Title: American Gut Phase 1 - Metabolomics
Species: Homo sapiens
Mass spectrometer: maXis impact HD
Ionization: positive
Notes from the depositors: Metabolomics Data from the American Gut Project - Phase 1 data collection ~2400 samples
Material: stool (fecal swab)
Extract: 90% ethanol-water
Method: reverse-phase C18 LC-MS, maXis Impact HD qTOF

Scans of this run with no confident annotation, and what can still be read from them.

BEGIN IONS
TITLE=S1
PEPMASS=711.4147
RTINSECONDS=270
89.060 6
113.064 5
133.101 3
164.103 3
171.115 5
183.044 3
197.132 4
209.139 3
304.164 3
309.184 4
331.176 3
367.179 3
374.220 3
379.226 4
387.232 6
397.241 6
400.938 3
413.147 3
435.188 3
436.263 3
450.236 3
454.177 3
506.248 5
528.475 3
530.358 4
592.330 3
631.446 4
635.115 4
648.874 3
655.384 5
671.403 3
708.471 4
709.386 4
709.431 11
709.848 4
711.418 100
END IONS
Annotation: Neutral losses: HPO3 to 631.446. Small ions: 133.101 C10H13+, 89.060 C4H9O2+.

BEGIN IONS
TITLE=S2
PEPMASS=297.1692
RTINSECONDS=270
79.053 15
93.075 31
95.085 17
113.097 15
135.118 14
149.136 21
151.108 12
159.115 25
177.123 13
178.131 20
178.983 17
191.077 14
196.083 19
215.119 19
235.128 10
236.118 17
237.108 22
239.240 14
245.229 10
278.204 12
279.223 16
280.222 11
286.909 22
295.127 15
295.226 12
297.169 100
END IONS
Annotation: Tentative composition C16H25O5+. A better scan would help confirm this.

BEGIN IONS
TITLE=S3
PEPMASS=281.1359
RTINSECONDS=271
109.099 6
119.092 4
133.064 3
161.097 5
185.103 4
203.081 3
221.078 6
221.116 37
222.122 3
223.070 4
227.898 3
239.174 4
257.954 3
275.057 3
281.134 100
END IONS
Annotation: Unknown.

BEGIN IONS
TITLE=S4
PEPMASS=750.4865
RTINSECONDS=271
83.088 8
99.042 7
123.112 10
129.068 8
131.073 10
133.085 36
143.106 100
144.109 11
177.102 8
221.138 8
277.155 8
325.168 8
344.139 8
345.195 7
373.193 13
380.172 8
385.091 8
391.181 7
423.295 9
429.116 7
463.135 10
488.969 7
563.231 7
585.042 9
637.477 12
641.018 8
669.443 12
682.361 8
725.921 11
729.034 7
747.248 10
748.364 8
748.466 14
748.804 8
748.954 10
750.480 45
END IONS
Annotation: Tentative composition C34H72NO16+. A better scan would help confirm this. (p = 0.65).
Possible structures for C34H68O16 [M+NH4]+ (probability): 0.11 CCCCCC(=O)OCCOCCOCCOCCOCCOCCOCCOCCOCCOCCOCCOCCOCCOCCO (in silico); 0.89 not listed
Peak formulas, by exact mass: 750.480: precursor; 669.443: C33H65O13+ (loss of CH7NO3); 423.295: C21H43O8+; 391.181: C14H31O12+; 380.172: C19H26NO7+; 373.193: C29H25+; 221.138: C10H21O5+; 143.106: C8H15O2+; 133.085: C6H13O3+

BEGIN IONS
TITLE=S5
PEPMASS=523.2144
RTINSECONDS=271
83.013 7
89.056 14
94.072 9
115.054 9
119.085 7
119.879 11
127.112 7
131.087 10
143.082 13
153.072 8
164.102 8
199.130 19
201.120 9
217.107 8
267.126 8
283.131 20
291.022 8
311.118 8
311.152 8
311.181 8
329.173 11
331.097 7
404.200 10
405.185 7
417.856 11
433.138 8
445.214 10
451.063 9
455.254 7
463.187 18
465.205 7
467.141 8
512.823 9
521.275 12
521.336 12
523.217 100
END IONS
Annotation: Tentative composition C24H36NaO11+. A better scan would help confirm this.

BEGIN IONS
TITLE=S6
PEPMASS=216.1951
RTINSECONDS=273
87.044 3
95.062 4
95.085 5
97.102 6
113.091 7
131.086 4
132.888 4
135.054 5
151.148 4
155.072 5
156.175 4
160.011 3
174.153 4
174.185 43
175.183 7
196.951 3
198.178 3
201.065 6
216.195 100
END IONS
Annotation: C12H26NO2+; most likely C12H25NO2 as [M+H]+. No structure assigned. (p = 0.71).
Peak formulas, by exact mass: 216.195: precursor; 174.185: C10H24NO+ (loss of C2H2O); 156.175: C10H22N+ (loss of C2H4O2); 151.148: C11H19+ (loss of CH7NO2); 97.102: C7H13+; 95.085: C7H11+; 87.044: C4H7O2+

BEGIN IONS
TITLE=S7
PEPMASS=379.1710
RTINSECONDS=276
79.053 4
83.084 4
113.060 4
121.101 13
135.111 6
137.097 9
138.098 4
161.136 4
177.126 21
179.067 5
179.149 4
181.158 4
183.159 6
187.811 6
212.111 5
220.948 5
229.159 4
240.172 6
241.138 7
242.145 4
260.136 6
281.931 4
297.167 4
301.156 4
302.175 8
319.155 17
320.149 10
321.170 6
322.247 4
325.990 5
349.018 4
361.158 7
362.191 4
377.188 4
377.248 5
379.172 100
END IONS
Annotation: The ion is C18H28NaO7+. A better scan would help confirm this.

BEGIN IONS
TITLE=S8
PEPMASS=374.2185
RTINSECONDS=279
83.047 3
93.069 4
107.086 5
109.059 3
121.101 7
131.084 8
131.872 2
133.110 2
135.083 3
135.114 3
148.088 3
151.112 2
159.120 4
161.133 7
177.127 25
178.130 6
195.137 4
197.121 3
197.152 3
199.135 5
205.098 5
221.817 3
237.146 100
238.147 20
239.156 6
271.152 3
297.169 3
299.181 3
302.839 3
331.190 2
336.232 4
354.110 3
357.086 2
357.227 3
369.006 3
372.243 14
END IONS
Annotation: The ion is C18H32NO7+. A better scan would help confirm this. Much of the strong signal is not assigned to this ion.

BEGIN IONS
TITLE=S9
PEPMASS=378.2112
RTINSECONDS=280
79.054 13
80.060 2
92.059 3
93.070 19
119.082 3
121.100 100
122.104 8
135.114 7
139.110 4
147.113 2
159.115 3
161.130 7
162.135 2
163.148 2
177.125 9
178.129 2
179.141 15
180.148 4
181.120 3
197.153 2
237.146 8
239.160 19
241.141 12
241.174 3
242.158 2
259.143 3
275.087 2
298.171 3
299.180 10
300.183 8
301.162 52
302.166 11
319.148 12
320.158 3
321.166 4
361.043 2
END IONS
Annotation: The ion is C17H32NO8+. A better scan would help confirm this. (p = 0.94).
Peak formulas, by exact mass: 301.162: C15H25O6+ (loss of C2H7NO2); 121.100: C9H13+; 93.070: C7H9+; 79.054: C6H7+

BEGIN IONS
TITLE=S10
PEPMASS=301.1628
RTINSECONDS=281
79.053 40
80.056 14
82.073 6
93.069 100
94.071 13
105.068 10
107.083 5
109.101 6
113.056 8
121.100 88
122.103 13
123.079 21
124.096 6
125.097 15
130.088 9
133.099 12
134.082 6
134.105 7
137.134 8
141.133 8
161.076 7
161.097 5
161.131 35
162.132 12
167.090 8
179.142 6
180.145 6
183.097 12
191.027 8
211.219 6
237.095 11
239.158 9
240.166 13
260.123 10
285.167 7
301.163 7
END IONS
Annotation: The ion is C15H25O6+. A better scan would help confirm this. (p = 0.92).
Peak formulas, by exact mass: 301.163: precursor; 179.142: C12H19O+; 161.097: C11H13O+; 123.079: C8H11O+; 121.100: C9H13+; 109.101: C8H13+; 93.069: C7H9+; 79.053: C6H7+

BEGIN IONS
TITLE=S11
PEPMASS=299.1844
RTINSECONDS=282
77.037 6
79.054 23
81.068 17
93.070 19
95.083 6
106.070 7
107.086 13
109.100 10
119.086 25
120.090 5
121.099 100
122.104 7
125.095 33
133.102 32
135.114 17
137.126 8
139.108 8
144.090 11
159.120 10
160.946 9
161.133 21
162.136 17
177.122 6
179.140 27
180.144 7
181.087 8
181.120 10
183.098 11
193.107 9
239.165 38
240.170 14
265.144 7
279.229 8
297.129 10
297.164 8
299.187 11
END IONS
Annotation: The ion is C16H27O5+. A better scan would help confirm this.

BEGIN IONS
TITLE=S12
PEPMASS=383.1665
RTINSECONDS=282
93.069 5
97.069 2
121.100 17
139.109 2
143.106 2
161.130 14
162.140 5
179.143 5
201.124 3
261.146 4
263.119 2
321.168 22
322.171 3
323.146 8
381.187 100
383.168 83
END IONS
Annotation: C17H28NaO8+; most likely C17H28O8 as [M+Na]+. No structure assigned.

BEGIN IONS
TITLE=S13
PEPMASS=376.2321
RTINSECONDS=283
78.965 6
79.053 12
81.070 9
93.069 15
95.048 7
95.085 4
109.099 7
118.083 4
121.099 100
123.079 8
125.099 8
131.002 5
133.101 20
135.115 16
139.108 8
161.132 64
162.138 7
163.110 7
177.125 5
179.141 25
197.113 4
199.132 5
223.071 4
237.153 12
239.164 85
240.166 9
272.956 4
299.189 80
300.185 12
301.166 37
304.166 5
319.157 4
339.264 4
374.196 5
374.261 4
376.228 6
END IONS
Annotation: The ion is C18H34NO7+. A better scan would help confirm this. Much of the strong signal is not assigned to this ion.

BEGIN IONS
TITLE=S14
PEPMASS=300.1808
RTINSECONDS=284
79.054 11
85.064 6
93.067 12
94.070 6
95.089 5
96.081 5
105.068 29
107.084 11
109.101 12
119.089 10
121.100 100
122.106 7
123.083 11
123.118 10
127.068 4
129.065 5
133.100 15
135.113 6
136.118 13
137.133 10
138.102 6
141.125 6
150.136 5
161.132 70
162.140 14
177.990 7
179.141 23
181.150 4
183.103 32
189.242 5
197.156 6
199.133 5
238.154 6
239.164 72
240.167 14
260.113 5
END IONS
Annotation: Tentative composition C15H26NO5+.

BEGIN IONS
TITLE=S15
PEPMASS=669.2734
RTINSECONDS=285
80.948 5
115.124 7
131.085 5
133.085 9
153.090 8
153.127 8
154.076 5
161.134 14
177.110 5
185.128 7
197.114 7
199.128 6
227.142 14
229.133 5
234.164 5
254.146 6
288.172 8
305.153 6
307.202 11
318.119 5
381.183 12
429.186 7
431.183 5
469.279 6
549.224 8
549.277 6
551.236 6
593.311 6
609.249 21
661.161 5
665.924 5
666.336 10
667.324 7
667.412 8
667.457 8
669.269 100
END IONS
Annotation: Neutral losses: C2H4O2 to 609.249. Small ions: 131.085 C10H11+, 115.124 C6H15N2+.

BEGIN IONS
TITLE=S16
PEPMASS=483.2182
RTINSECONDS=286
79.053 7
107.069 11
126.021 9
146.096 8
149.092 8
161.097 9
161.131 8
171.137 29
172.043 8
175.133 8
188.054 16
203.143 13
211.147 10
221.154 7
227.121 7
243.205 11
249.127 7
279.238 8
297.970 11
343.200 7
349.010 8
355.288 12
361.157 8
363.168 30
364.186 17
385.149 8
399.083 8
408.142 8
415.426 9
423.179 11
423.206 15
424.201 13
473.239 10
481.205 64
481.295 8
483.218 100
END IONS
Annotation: Small ions: 149.092 C5H13N2O3+, 146.096 C10H12N+, 107.069 C4H11O3+.
